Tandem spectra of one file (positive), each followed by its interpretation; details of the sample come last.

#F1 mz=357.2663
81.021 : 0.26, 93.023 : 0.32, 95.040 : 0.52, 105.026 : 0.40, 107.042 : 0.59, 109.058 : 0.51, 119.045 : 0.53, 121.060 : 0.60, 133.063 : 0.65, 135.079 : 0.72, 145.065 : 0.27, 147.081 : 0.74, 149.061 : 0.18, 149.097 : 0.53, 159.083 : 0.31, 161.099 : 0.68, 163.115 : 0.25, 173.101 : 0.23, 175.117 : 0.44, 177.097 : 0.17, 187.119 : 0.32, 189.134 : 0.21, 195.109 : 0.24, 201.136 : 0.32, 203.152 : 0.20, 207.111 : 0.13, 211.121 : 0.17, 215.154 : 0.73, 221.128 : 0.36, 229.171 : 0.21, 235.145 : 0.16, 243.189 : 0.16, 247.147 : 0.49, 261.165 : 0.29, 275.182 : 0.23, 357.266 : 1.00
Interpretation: By mass alone: 149.097 C10H13O+. Retention 280 s.

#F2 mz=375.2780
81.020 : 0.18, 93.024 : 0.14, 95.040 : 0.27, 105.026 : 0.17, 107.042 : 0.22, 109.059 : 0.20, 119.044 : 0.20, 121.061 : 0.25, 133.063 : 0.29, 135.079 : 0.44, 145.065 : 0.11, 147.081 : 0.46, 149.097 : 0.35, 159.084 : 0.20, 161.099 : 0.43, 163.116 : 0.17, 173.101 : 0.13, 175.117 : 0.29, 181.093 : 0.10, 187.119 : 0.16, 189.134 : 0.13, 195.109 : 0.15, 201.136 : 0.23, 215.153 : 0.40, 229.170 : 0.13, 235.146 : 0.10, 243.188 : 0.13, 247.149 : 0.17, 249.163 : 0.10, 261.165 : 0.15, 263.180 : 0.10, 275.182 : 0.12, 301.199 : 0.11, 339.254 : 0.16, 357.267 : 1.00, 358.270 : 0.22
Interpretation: Formula candidates: C21H35N4O2+ 0.10. Mass differences fit H2O to 357.267, 2 H2O to 339.254. By mass alone: 149.097 C10H13O+. Retention 281 s.

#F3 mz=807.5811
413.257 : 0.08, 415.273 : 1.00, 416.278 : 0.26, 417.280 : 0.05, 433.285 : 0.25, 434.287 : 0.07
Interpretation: Best ion formula, uncertain: C48H80NaO8+. Retention 283 s.

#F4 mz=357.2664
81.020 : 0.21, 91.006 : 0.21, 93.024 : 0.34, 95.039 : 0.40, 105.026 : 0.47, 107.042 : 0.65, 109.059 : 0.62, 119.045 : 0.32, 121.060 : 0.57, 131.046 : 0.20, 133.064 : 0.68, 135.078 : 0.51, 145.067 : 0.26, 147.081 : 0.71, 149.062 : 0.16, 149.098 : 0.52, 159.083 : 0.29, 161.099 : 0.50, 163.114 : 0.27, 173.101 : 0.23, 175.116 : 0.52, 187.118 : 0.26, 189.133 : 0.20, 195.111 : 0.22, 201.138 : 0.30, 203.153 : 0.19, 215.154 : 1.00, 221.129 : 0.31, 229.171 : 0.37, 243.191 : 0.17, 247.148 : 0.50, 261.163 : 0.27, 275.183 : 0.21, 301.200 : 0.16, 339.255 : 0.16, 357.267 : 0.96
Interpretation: Formula candidates: C21H33N4O+ 0.08. Mass differences fit H2O to 339.255. Retention 284 s.

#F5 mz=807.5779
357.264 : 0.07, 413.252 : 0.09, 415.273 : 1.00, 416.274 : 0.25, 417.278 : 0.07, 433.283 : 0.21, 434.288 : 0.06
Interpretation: Ion formula C48H80NaO8+; adduct and structure open. Retention 287 s.

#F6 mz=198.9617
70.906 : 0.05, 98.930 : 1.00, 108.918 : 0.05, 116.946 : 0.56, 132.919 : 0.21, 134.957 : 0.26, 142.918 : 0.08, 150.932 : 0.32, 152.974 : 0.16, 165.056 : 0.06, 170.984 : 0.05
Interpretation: Likely inorganic or metal-containing ion. Retention 289 s.

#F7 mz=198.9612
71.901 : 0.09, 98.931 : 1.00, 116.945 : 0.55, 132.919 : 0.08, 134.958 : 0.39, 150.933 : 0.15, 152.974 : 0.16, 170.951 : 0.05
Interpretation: Likely inorganic or metal-containing ion. Retention 295 s.

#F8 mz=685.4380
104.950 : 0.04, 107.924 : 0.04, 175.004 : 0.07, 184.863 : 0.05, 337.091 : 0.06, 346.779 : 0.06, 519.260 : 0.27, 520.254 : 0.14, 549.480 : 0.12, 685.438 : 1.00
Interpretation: Best ion formula, uncertain: C42H63NaO4P+. Another ion of the same compound would help confirm this. Retention 375 s.

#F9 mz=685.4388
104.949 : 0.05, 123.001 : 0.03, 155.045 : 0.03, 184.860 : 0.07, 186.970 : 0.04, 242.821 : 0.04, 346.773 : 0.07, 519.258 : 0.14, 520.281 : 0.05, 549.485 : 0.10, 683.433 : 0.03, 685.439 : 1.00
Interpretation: Best ion formula, uncertain: C42H63NaO4P+. Another ion of the same compound would help confirm this. Retention 383 s.

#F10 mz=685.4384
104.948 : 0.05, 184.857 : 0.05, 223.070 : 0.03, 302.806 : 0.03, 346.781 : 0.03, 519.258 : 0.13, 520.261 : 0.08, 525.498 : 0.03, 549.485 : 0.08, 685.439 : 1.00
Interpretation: Best ion formula, uncertain: C42H63NaO4P+. Another ion of the same compound would help confirm this. Retention 385 s.

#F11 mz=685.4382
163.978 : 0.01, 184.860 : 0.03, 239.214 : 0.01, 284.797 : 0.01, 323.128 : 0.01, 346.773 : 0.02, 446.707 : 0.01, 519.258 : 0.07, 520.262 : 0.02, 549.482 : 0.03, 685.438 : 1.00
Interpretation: Best ion formula, uncertain: C42H63NaO4P+. Another ion of the same compound would help confirm this. Retention 406 s.

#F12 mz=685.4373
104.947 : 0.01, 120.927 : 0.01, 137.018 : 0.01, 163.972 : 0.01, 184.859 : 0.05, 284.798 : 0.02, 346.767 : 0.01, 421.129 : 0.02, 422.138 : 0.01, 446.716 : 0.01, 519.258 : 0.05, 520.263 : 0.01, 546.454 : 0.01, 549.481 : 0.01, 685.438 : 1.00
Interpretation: Best ion formula, uncertain: C42H63NaO4P+. Another ion of the same compound would help confirm this. Retention 408 s.

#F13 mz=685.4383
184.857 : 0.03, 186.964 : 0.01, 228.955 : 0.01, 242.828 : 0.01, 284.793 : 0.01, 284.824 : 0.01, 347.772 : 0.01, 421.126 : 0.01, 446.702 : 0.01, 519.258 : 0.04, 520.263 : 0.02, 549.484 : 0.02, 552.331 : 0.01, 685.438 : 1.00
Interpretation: Best ion formula, uncertain: C42H63NaO4P+. Another ion of the same compound would help confirm this. Retention 410 s.

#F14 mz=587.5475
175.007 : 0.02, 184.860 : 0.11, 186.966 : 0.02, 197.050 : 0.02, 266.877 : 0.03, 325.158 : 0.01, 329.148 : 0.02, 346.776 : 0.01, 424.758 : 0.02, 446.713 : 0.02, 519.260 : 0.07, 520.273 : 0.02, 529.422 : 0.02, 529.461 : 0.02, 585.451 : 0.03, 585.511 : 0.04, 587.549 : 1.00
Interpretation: Likely inorganic or metal-containing ion. A better scan would help confirm this. Retention 418 s.

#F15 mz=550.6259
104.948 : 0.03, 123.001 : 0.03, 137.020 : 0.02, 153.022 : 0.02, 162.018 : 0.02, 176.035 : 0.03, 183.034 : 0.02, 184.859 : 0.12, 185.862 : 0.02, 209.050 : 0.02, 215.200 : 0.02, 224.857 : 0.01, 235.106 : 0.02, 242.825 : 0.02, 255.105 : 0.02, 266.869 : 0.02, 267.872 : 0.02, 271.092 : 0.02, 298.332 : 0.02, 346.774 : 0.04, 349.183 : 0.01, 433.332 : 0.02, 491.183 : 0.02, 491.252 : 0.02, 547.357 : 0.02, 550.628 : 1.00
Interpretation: Likely inorganic or metal-containing ion. A better scan would help confirm this. Retention 432 s.

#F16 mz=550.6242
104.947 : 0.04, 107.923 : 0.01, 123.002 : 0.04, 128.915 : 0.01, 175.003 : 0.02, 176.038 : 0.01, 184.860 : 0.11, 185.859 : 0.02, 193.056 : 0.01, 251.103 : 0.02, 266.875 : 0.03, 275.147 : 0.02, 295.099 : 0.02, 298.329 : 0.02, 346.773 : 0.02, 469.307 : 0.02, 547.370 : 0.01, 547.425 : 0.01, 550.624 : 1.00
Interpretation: Likely inorganic or metal-containing ion. A better scan would help confirm this. Retention 437 s.

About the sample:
Acquired on: impact HD
Study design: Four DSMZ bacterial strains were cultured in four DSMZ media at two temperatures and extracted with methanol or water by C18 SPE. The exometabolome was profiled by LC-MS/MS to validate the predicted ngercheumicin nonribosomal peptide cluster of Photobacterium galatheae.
Extract: methanol
Setting: growth temperature 30 C
Run type: medium control
Medium: DSMZ medium 514
Project: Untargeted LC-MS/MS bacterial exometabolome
